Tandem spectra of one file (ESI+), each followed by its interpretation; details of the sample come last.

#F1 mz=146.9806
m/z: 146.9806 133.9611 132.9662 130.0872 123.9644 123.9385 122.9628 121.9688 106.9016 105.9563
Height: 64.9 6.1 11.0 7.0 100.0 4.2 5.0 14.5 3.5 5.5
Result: Likely inorganic or metal-containing ion. Observed at 9.9 min.

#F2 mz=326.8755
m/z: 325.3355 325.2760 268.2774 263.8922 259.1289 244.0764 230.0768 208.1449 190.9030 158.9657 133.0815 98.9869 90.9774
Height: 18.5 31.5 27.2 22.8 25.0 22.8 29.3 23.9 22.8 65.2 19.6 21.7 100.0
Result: Reads as salt cluster ion (C2H4O4Cl2F3Na3K+). This scan alone may not settle the call. Observed at 10.0 min.

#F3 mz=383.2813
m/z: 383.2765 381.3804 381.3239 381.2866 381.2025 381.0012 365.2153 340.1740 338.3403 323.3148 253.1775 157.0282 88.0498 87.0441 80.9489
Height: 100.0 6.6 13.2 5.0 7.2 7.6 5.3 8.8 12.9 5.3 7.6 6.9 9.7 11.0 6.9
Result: Best ion formula, uncertain: C22H39O5+. This scan alone may not settle the call. Observed at 10.0 min.

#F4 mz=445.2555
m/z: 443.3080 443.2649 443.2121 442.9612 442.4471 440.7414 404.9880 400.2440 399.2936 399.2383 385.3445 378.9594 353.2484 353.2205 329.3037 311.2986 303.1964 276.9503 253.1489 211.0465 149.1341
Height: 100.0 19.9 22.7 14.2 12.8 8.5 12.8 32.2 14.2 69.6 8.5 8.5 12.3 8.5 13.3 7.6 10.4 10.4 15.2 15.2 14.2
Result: Best ion formula, uncertain: C24H38NaO6+. This scan alone may not settle the call. Observed at 10.1 min.

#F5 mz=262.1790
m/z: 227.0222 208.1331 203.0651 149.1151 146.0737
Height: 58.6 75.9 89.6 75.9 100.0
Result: Best ion formula, uncertain: C16H24NO2+. Observed at 10.2 min.

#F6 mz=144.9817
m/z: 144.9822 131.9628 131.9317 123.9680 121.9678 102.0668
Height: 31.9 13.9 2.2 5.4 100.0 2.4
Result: Likely inorganic or metal-containing ion. Observed at 10.2 min.

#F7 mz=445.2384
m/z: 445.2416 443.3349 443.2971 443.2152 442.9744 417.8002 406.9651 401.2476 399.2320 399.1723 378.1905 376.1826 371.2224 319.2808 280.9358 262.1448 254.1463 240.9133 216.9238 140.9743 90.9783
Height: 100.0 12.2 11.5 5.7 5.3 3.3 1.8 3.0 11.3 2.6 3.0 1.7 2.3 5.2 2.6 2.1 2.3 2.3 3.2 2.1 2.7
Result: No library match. No confident formula. Precursor loses CO2 to 401.2476, CH2O2 to 399.2320. Observed at 10.3 min.

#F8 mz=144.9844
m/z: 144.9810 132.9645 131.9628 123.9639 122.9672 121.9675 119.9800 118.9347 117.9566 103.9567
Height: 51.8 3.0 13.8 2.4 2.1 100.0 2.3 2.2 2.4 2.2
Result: Likely inorganic or metal-containing ion. This scan alone may not settle the call. Observed at 10.3 min.

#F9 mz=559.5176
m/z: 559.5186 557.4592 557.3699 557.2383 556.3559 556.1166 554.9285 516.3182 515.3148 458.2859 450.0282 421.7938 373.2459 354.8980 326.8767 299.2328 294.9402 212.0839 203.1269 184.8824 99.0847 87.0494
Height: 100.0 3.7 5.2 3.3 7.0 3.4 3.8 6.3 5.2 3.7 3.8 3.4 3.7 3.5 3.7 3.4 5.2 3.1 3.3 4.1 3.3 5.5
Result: Best ion formula, uncertain: C34H68N2NaO2+. This ion alone may not settle the call. Observed at 10.4 min.

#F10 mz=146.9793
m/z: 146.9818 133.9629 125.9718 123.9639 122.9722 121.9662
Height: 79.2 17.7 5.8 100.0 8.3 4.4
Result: Likely inorganic or metal-containing ion. Observed at 10.4 min.

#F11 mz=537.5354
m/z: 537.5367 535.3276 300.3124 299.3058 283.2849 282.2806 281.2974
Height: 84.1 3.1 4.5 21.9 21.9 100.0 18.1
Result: The ion is C34H69N2O2+. This scan alone may not settle the call. Observed at 10.4 min.

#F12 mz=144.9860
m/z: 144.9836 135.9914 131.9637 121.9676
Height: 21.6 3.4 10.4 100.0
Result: Best ion formula, uncertain: C5H2N2NaS+. Much of the strong signal is not assigned to this ion. Observed at 10.5 min.

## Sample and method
MS platform: maXis
Study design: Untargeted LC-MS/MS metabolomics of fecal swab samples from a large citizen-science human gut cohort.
Run type: blank
Title: AmericanGut3K dataset
